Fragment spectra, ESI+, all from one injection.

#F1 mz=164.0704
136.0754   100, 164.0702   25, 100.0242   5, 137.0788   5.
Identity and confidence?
The ion is C9H10NO2+. This scan alone may not settle the call. Observed at 3.1 min.
Annotated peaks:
- m/z 164.0702 precursor
- m/z 136.0754 C8H10NO+

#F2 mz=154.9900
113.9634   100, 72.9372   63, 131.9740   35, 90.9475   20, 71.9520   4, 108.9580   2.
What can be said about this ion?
Reads as inorganic or metal-containing ion. Observed at 2.7 min.

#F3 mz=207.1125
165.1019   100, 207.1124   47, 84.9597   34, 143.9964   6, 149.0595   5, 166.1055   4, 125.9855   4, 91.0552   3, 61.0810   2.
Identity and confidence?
C11H15N2O2+; most likely C11H14N2O2 as [M+H]+. No structure assigned. Observed at 2.9 min.
Annotated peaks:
- m/z 207.1124 precursor
- m/z 165.1019 C9H13N2O+
- m/z 149.0595 C9H9O2+

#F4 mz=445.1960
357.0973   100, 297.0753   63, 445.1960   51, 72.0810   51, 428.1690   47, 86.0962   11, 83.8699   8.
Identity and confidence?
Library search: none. Candidate ion formulas, none certain: C23H29N2O7+ 0.66; C24H33N2O2S2+ 0.22. Under C23H29N2O7+: fragments: 428.1690 C23H26NO7+, 357.0973 C19H17O7+, 297.0753 C17H13O5+, 86.0962 C5H12N+, 72.0810 C4H10N+. Neutral losses: NH3 to 428.1690. Observed at 2.8 min.

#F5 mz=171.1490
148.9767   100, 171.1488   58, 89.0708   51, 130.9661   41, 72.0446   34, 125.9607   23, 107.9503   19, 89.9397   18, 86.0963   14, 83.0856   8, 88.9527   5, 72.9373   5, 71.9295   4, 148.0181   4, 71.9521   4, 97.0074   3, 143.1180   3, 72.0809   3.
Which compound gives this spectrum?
Tentative composition C9H19N2O+. Some main peaks are unassigned, so the spectrum may be mixed. Observed at 2.8 min.

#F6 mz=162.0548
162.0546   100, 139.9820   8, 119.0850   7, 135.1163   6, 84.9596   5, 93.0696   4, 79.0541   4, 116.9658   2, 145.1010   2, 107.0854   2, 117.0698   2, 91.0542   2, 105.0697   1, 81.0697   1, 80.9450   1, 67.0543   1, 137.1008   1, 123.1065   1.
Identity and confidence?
Tentative composition C9H8NO2+. This scan alone may not settle the call. Observed at 2.8 min.

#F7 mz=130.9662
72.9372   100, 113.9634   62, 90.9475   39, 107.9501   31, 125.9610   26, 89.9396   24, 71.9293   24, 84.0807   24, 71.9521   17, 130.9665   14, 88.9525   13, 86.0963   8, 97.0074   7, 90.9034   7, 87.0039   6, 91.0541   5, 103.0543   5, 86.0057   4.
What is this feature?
Reads as inorganic or metal-containing ion. Observed at 3.1 min.

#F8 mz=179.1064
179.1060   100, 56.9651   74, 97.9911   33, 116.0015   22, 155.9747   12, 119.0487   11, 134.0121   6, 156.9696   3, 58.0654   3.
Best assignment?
The ion is C11H15O2+. This scan alone may not settle the call. Observed at 2.9 min.

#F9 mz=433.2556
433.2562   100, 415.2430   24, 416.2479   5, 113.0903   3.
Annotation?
Tentative composition C23H38NaO6+. Observed at 3.1 min.
Annotated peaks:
- m/z 433.2562 precursor
- m/z 415.2430 C23H36NaO5+

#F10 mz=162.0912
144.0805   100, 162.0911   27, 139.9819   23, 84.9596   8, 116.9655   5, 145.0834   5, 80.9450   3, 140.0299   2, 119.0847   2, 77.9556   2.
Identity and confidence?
[M+H]+ of C10H11NO, probably Indole-3-ethanol, OCCc1c[nH]c2ccccc12. Class: Indoles and derivatives. Observed at 3.2 min.
Annotated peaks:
- m/z 162.0911 precursor
- m/z 144.0805 C10H10N+
Candidates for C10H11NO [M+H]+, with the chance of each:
- Indole-3-ethanol, OCCc1c[nH]c2ccccc12: 0.73
- not listed: 0.27

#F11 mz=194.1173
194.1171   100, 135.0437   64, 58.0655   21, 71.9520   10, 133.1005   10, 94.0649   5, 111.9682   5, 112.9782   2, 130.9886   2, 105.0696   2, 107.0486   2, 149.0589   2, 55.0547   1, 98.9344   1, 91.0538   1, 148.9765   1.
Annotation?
C11H16NO2+; most likely C11H16NO2 as [M]+. No structure assigned. Observed at 2.7 min.
Annotated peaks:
- m/z 194.1171 precursor
- m/z 135.0437 C8H7O2+
- m/z 133.1005 C10H13+
- m/z 94.0649 C6H8N+
- m/z 58.0655 C3H8N+
Candidates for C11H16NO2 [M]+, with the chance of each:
- (4-carboxyphenyl)methyl-trimethylazanium, C[N+](C)(C)Cc1ccc(C(=O)O)cc1: 0.48
- (3-carboxyphenyl)methyl-trimethylazanium, C[N+](C)(C)Cc1cccc(C(=O)O)c1: 0.03
- not listed: 0.49

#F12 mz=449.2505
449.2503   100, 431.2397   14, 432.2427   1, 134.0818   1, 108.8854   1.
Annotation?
Tentative composition C23H38NaO7+. Observed at 2.8 min.
Annotated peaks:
- m/z 449.2503 precursor
- m/z 431.2397 C23H36NaO6+

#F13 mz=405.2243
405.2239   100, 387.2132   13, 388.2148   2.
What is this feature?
C21H34NaO6+; most likely C21H34O6 as [M+Na]+. No structure assigned. Observed at 3.0 min.
Annotated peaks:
- m/z 405.2239 precursor
- m/z 387.2132 C21H32NaO5+
Candidates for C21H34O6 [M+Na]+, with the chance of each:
- Sarcostin, CC(O)C1(O)CCC2(O)C3(O)CC=C4CC(O)CCC4(C)C3CC(O)C12C: 0.16
- CC(O)C1(O)CCC2(O)C3CC=C4CC(O)CCC4(C)C3C(O)C2(O)C1C: 0.03
- not listed: 0.81

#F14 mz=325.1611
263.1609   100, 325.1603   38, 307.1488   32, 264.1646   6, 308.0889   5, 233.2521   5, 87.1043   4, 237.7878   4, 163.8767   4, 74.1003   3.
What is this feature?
C15H26NaO6+; most likely C15H26O6 as [M+Na]+. No structure assigned. This scan alone may not settle the call. Observed at 2.9 min.
Annotated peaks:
- m/z 325.1603 precursor
- m/z 263.1609 C14H24NaO3+

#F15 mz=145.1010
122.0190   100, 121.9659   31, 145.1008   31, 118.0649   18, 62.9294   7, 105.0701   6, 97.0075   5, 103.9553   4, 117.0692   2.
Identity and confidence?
The ion is C11H13+. This scan alone may not settle the call. Some main peaks are unassigned, so the spectrum may be mixed. Observed at 3.0 min.

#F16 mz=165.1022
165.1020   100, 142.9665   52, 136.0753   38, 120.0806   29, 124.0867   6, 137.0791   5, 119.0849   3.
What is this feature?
Tentative composition C9H13N2O+. Observed at 2.8 min.
Annotated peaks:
- m/z 165.1020 precursor
- m/z 136.0753 C8H10NO+
- m/z 120.0806 C8H10N+
Candidates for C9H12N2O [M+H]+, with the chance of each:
- NC(=O)C(N)Cc1ccccc1: 0.21
- Kynuramine, NCCC(=O)c1ccccc1N: 0.05
- not listed: 0.74

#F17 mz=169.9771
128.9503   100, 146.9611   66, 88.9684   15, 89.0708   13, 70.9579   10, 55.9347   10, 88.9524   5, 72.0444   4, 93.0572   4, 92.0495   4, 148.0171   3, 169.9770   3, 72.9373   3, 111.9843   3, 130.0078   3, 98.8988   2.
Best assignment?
Reads as inorganic or metal-containing ion. Observed at 2.9 min.

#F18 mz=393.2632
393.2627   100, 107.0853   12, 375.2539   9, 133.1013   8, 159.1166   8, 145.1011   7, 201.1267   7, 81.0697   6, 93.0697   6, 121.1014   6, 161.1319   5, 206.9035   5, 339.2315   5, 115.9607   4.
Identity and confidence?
Tentative composition C23H37O5+. Observed at 3.1 min.
Annotated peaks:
- m/z 393.2627 precursor
- m/z 375.2539 C23H35O4+
- m/z 339.2315 C23H31O2+
- m/z 201.1267 C14H17O+
- m/z 161.1319 C12H17+
- m/z 159.1166 C12H15+
- m/z 145.1011 C11H13+
- m/z 133.1013 C10H13+
- m/z 121.1014 C9H13+
- m/z 107.0853 C8H11+
- m/z 93.0697 C7H9+
- m/z 81.0697 C6H9+
Candidates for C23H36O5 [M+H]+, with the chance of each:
- CC12CCC(O)CC1CCC1C2CCC2(C)C1CCC21OCOC12COCO2: 0.13
- CC(=O)OCC1(O)OCC23CCC4C(CCC5CC(O)CCC54C)C2CCC13: 0.09
- CC12CCC(O)CC1(O)CCC1C2CCC2(C)C(C3COC(=O)C3)CCC12O: 0.08
- not listed: 0.70

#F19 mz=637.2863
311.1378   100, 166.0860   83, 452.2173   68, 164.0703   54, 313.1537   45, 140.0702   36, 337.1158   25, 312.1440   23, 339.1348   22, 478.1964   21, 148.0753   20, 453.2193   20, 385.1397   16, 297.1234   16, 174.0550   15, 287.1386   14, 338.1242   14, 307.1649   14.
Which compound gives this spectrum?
Tentative composition C33H41N4O9+. This scan alone may not settle the call. Observed at 3.1 min.
Annotated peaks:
- m/z 478.1964 C26H28N3O6+
- m/z 452.2173 C25H30N3O5+
- m/z 385.1397 C20H21N2O6+
- m/z 339.1348 C19H19N2O4+
- m/z 338.1242 C16H20NO7+
- m/z 337.1158 C16H19NO7+•
- m/z 313.1537 C18H21N2O3+
- m/z 311.1378 C18H19N2O3+
- m/z 307.1649 C16H23N2O4+
- m/z 297.1234 C17H17N2O3+
- m/z 287.1386 C16H19N2O3+
- m/z 174.0550 C10H8NO2+
- m/z 166.0860 C9H12NO2+
- m/z 164.0703 C9H10NO2+
- m/z 148.0753 C9H10NO+
- m/z 140.0702 C7H10NO2+

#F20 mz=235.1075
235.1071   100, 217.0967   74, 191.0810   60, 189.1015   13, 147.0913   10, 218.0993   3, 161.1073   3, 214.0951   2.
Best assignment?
Tentatively 4-(2-hydroxyethyl)-6,7-dimethyl-1H-quinoxaline-2,3-dione, Cc1cc2[nH]c(=O)c(=O)n(CCO)c2cc1C (C12H14N2O3, [M+H]+). Observed at 2.9 min.
Annotated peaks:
- m/z 235.1071 precursor
- m/z 217.0967 C12H13N2O2+
- m/z 191.0810 C10H11N2O2+
- m/z 189.1015 C11H13N2O+
- m/z 161.1073 C10H13N2+
- m/z 147.0913 C9H11N2+
Candidates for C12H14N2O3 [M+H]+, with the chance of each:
- 4-(2-hydroxyethyl)-6,7-dimethyl-1H-quinoxaline-2,3-dione, Cc1cc2[nH]c(=O)c(=O)n(CCO)c2cc1C: 0.56
- not listed: 0.44

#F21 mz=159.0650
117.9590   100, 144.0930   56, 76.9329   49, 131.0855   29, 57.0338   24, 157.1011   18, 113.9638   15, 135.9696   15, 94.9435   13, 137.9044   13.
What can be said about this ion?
Reads as inorganic or metal-containing ion. This scan alone may not settle the call. Observed at 3.0 min.

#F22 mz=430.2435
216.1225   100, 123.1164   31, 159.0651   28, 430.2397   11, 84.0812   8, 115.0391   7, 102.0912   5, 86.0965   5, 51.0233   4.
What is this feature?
[M+H]+ of C21H35NO8, probably COC(=O)CCC(=O)OCCN1C(C)(C)CC(OC(=O)CCC(=O)OC)CC1(C)C. Class: Carboxylic acids and derivatives. Observed at 3.1 min.
Annotated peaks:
- m/z 430.2397 precursor
- m/z 216.1225 C10H18NO4+
- m/z 159.0651 C7H11O4+ (piece *CCOC(=O)CCC(=O)OC)
- m/z 123.1164 C9H15+
- m/z 115.0391 C5H7O3+ (piece *C(=O)CCC(=O)OC)
- m/z 102.0912 C5H12NO+
- m/z 86.0965 C5H12N+
- m/z 84.0812 C5H10N+ tetrahydropyridinium (piperidine type)
- m/z 51.0233 C4H3+
Candidates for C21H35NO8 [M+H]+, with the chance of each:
- COC(=O)CCC(=O)OCCN1C(C)(C)CC(OC(=O)CCC(=O)OC)CC1(C)C: 0.77
- not listed: 0.23

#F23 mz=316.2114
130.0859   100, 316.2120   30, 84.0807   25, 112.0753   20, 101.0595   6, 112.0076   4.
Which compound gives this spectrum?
C16H30NO5+; most likely C16H29NO5 as [M+H]+. No structure assigned. Observed at 2.8 min.
Annotated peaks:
- m/z 316.2120 precursor
- m/z 130.0859 C6H12NO2+
- m/z 112.0753 C6H10NO+
- m/z 101.0595 C5H9O2+
- m/z 84.0807 C5H10N+

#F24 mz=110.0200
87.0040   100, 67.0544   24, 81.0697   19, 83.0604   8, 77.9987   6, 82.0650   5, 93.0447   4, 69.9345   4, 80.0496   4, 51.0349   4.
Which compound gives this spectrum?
Reads as magnesium adduct ion (MgC2H4N3O+). This scan alone may not settle the call. Observed at 3.1 min.

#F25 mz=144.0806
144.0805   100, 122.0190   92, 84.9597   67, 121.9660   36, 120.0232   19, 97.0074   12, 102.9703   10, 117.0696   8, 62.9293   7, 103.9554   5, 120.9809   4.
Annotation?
The ion is C10H10N+. This ion alone may not settle the call. Some main peaks are unassigned, so the spectrum may be mixed. Observed at 3.2 min.

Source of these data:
Sample origin: Rattus norvegicus
Mass spectrometer: Q Exactive
Study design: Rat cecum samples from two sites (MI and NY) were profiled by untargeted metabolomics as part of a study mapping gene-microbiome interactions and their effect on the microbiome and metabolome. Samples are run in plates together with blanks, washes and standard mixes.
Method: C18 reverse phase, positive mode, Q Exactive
Setting: site MI
Extract: 50% MeOH
Material: cecum
Study: CMI - SEED - Cecum Metabolomics
Repository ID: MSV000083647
